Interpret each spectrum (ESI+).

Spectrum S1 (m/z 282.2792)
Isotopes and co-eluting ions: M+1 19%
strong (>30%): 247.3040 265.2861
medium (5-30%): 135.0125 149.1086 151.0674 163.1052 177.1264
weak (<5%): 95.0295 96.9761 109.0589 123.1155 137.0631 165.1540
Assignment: Tentative composition C18H36NO+. Much of the strong signal is not assigned to this ion. Retention 91.8 min. Energy setting: 35.

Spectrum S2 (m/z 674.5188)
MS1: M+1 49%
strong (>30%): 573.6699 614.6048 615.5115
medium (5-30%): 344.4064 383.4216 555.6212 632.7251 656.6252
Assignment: Reads as inorganic or metal-containing ion. (p = 0.65). Retention 92.5 min. Energy setting: 35.

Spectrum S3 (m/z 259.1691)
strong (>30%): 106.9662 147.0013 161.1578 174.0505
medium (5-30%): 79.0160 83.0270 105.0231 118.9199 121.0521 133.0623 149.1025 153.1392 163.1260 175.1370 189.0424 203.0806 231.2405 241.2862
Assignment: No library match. Formula: undetermined. Fragments with one fitting formula: 153.1392 C9H17N2+. Retention 96.7 min. Energy setting: 35.

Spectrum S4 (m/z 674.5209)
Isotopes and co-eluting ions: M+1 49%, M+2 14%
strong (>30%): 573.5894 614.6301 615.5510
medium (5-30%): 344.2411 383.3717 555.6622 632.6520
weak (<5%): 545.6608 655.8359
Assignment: Reads as inorganic or metal-containing ion. (p = 0.65). Retention 92.6 min. Energy setting: 35.

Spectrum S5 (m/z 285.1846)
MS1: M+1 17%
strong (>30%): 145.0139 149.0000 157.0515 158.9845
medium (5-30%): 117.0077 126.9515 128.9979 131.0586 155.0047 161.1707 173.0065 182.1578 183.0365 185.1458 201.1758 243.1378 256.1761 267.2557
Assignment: Tentative composition C19H25O2+. This scan alone may not settle the call. Much of the strong signal is not assigned to this ion. Retention 95.5 min. Energy setting: 35.

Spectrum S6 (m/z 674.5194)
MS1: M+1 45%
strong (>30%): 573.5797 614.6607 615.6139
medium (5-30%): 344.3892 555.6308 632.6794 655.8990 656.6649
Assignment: Reads as inorganic or metal-containing ion. (p = 0.65). Retention 92.7 min. Energy setting: 35.

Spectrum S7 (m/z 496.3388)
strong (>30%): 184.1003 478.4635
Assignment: Tentative composition C24H51NO7P+. This scan alone may not settle the call. Much of the strong signal is not assigned to this ion. Retention 89.9 min. Energy setting: 35.

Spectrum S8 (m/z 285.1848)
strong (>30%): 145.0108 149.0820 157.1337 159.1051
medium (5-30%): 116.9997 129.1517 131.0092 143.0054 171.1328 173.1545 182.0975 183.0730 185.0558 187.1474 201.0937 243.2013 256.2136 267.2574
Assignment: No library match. Formula: undetermined. Retention 95.4 min. Energy setting: 35.

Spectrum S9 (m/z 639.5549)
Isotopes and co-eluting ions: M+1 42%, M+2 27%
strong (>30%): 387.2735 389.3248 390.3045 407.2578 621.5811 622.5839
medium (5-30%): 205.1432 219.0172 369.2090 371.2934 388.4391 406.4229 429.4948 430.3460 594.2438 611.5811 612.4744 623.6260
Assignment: Tentative composition C39H75O6+. Much of the strong signal is not assigned to this ion. Retention 96.6 min. Energy setting: 35.

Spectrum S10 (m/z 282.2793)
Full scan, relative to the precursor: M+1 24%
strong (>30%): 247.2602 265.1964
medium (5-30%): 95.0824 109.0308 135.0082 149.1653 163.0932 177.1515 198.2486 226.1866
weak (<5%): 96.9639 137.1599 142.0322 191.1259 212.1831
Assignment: Tentative composition C18H36NO+. This scan alone may not settle the call. Much of the strong signal is not assigned to this ion. Retention 90.8 min. Energy setting: 35.

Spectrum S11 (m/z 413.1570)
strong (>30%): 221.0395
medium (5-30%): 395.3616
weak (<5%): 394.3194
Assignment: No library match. Candidate ion formulas, none certain: C21H26NaO7+ (57% of fragment height). Retention 93.2 min. Energy setting: 35.

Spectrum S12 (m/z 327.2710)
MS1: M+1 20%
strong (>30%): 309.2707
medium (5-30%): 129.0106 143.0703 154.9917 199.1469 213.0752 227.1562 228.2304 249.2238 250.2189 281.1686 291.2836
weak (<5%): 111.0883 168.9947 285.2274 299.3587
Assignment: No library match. Formula: undetermined. Losses from the precursor: C6H6 to 249.2238. Retention 94.6 min. Energy setting: 35.

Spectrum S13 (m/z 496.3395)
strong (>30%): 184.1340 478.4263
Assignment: Tentative composition C24H51NO7P+. This scan alone may not settle the call. Much of the strong signal is not assigned to this ion. Retention 89.2 min. Energy setting: 35.

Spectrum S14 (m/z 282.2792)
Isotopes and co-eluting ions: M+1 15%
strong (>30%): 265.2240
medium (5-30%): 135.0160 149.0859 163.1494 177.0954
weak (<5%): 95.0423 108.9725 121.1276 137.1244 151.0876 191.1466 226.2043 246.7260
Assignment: Tentative composition C18H36NO+. This scan alone may not settle the call. Much of the strong signal is not assigned to this ion. Retention 90.9 min. Energy setting: 35.

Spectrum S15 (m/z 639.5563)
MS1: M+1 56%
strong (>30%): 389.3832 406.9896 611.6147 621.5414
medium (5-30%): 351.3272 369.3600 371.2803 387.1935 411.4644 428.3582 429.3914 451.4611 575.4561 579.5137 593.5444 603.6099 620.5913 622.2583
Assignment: Tentative composition C39H75O6+. Retention 95.6 min. Energy setting: 35.

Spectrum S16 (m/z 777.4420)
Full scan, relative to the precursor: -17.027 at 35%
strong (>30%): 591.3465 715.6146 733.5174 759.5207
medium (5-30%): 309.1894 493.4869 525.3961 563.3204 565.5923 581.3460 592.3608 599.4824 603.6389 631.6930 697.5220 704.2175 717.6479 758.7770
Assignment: Tentative composition C42H65O13+. Much of the strong signal is not assigned to this ion. Retention 96.3 min. Energy setting: 35.

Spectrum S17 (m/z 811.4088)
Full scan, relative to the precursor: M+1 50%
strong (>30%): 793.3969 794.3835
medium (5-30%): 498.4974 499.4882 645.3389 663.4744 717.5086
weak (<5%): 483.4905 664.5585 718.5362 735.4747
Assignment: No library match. Formula: undetermined. Losses from the precursor: NH3 to 794.3835, H2O to 793.3969. Retention 90.2 min. Energy setting: 35.

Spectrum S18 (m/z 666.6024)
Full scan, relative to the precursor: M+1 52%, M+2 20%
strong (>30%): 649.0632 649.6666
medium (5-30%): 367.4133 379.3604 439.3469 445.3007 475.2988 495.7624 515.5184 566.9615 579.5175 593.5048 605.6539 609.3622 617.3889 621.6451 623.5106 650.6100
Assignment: Tentative composition C41H80NO5+. Much of the strong signal is not assigned to this ion. Retention 97.1 min. Energy setting: 35.

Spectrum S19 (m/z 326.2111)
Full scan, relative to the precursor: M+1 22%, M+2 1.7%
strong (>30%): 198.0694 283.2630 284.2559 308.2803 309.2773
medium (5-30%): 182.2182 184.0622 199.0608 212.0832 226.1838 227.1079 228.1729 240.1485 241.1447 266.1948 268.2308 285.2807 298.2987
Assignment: Tentative composition C21H28NO2+. Much of the strong signal is not assigned to this ion. Retention 94.8 min. Energy setting: 35.

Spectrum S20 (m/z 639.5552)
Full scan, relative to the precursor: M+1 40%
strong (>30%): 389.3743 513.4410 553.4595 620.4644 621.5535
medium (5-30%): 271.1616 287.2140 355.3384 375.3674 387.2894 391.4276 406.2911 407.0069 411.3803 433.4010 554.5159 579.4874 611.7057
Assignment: Tentative composition C39H75O6+. This scan alone may not settle the call. Much of the strong signal is not assigned to this ion. Retention 95.1 min. Energy setting: 35.

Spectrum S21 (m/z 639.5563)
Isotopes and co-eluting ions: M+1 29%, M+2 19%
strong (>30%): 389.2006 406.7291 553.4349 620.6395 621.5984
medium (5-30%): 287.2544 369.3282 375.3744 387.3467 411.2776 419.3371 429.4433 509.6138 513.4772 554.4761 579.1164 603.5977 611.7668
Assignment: Tentative composition C39H75O6+. This scan alone may not settle the call. Much of the strong signal is not assigned to this ion. Retention 95.2 min. Energy setting: 35.

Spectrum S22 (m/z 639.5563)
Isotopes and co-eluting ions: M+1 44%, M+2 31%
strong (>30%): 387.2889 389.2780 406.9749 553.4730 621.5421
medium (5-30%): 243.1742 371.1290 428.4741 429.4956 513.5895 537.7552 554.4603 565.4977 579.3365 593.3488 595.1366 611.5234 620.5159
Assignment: Tentative composition C39H75O6+. Much of the strong signal is not assigned to this ion. Retention 95.2 min. Energy setting: 35.

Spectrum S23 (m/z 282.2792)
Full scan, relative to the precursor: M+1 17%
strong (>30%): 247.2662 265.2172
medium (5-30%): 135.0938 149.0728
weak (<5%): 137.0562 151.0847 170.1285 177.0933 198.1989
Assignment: Tentative composition C18H36NO+. Much of the strong signal is not assigned to this ion. Retention 91.7 min. Energy setting: 35.

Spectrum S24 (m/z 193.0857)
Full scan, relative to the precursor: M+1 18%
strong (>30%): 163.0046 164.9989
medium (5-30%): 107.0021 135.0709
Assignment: Tentative composition C11H13O3+. The call may need more than this one scan. Much of the strong signal is not assigned to this ion. Retention 90.3 min. Energy setting: 35.

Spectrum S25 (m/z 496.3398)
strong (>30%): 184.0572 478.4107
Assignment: Tentative composition C24H51NO7P+. Much of the strong signal is not assigned to this ion. Retention 89.4 min. Energy setting: 35.

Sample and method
Listed for the study as a whole: Petroselinum crispum, blank sample
Instrument: LTQ-FT (Thermo Fisher Scientific)
Sample metadata: tissue: root; cultivar: Paramount; treatment: cultivation shelf grown, 15N labeled; organism: Petroselinum crispum
Study: LC-MS analysis of parsley
